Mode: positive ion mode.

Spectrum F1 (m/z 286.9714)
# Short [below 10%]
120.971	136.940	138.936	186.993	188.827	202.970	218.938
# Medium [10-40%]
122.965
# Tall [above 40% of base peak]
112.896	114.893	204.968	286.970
Likely inorganic or metal-containing ion. Confidence 0.80. Observed at 22 s.

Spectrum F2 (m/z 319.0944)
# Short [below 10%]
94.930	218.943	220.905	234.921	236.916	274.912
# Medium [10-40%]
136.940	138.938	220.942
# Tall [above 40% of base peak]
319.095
Ion formula probably C15H20KO5+. Another ion of the same compound would help confirm this. Observed at 25 s.

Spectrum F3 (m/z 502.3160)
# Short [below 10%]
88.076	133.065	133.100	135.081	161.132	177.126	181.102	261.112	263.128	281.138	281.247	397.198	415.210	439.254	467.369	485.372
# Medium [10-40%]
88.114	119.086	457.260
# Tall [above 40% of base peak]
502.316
Mass differences fit C2H7N to 457.260. By mass alone: 119.086 C9H11+. Observed at 54 s.

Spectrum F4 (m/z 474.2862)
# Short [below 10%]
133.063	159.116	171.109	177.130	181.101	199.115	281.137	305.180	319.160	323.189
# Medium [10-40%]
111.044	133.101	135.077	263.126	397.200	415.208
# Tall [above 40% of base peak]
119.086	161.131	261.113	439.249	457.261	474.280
Mass differences fit NH3 to 457.261. By mass alone: 133.101 C10H13+, 119.086 C9H11+. Observed at 61 s.

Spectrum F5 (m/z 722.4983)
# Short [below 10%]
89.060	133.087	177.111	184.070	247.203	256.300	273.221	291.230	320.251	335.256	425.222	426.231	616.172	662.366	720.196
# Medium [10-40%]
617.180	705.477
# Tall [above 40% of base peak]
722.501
Ion formula probably C37H72NO12+. Observed at 84 s.

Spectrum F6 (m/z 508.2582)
# Short [below 10%]
147.023	151.111	165.034	207.175 [C14H23O+]	508.262 [C23H44NO7P2+ precursor]
# Medium [10-40%]
183.042	379.110 [C15H25O7P2+]
# Tall [above 40% of base peak]
229.003 [C5H11O6P2+]	435.169 [C19H33O7P2+ (loss of C4H11N)]	491.232 [C23H41O7P2+ (loss of NH3)]
Ion formula probably C23H44NO7P2+. Confidence 0.57. Observed at 104 s.

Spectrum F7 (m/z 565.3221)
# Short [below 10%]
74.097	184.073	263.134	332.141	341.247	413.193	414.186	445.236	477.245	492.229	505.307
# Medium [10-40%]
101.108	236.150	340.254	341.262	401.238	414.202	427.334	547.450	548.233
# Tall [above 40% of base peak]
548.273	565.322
By mass alone: 101.108 C5H13N2+, 74.097 C4H12N+. Observed at 110 s.

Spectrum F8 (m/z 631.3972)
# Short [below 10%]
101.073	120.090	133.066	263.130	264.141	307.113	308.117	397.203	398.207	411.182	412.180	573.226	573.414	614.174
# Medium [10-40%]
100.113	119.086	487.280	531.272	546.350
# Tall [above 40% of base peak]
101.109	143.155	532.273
By mass alone: 143.155 C8H19N2+, 119.086 C9H11+, 101.109 C5H13N2+, 100.113 C6H14N+. Observed at 130 s.

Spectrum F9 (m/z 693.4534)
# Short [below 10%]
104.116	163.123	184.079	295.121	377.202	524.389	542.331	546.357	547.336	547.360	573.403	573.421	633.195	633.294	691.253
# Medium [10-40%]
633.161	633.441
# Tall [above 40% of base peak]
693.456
Ion formula probably C34H70KO11+. Another ion of the same compound would help confirm this. Observed at 138 s.

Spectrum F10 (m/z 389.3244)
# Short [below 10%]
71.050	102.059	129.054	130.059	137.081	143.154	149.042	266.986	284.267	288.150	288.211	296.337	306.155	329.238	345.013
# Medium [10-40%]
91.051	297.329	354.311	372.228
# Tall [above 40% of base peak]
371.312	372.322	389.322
By mass alone: 143.154 C8H19N2+, 71.050 C4H7O+. Observed at 177 s.

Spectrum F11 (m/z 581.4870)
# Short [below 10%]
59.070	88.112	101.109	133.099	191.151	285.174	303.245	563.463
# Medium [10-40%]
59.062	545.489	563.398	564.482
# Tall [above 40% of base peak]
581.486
By mass alone: 101.109 C5H13N2+, 88.112 C5H14N+. Observed at 206 s.

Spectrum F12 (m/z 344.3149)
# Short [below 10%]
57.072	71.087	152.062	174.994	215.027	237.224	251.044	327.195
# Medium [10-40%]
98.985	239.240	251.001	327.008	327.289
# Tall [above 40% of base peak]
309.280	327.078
Mass differences fit NH3 to 327.289, H2O + NH3 to 309.280. Observed at 220 s.

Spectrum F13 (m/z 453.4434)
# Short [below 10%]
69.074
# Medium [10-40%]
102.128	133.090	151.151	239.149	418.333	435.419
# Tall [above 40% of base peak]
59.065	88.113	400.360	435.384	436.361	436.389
By mass alone: 102.128 C6H16N+, 88.113 C5H14N+. Observed at 223 s.

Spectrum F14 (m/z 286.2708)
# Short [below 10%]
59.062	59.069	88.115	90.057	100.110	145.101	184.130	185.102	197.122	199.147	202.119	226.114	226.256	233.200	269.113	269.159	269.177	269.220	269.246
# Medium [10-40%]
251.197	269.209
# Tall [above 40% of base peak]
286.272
Mass differences fit NH3 to 269.246. Observed at 236 s.

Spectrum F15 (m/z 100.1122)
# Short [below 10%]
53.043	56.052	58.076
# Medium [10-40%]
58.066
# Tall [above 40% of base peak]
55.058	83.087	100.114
Mass differences fit C3H6 to 58.066. By mass alone: 58.066 C3H8N+. Observed at 238 s.

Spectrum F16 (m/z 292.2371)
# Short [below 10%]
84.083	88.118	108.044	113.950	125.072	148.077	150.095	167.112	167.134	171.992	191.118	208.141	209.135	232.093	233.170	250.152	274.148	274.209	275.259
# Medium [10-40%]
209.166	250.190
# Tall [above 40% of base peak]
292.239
Mass differences fit C3H6 to 250.190. Observed at 245 s.

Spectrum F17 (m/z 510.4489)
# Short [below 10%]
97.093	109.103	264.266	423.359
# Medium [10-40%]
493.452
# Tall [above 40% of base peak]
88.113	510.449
Ranked ion formulas (unconfirmed): C31H60NO4+ 0.47. By mass alone: 109.103 C8H13+, 88.113 C5H14N+. Observed at 294 s.

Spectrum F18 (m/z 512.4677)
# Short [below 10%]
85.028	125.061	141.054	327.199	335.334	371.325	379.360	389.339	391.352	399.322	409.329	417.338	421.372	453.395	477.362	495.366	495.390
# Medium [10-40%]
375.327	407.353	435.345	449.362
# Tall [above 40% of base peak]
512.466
By mass alone: 125.061 C7H9O2+, 85.028 C4H5O2+. Observed at 298 s.

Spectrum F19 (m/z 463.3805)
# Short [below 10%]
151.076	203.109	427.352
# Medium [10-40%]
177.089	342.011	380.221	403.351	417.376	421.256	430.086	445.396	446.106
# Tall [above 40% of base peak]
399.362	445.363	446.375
Composition C29H51O4+; not identified further. This scan alone may not settle the call. Observed at 300 s.

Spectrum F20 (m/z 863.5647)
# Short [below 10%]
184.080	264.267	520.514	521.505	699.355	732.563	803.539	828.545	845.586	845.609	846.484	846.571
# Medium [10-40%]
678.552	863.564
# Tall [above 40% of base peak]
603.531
Tentatively the lipid PI 36:2 (C45H83O13P, [M+H]+). Another ion of the same compound would help confirm this. Confidence 0.58. Observed at 359 s.

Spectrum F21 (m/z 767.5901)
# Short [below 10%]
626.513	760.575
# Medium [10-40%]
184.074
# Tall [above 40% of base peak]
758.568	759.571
Ion formula probably C45H84O7P+. Another ion of the same compound would help confirm this. Some main peaks are unassigned, so the spectrum may be mixed. Observed at 371 s.

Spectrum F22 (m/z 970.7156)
# Short [below 10%]
262.253 [C18H32N+]	790.646 [C44H88NO10+]
# Medium [10-40%]
264.268 [C18H34N+]	610.589	646.614 [C42H80NO3+]
# Tall [above 40% of base peak]
628.597	952.702	970.714 [C54H100NO13+ precursor]
Composition C54H100NO13+; not identified further. Class: Sphingolipids. Confidence 0.99. Observed at 436 s.

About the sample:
Run type: pooled QC
Method: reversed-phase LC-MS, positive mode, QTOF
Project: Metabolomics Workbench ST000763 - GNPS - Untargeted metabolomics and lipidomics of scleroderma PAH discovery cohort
